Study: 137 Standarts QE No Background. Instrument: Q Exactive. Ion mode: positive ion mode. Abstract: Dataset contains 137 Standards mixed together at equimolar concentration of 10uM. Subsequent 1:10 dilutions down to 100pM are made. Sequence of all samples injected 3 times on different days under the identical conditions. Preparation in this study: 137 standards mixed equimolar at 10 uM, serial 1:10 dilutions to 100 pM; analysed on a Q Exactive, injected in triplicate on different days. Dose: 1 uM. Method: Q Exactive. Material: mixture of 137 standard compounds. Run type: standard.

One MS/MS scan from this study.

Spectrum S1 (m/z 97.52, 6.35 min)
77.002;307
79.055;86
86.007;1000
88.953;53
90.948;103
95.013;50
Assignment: No annotation.
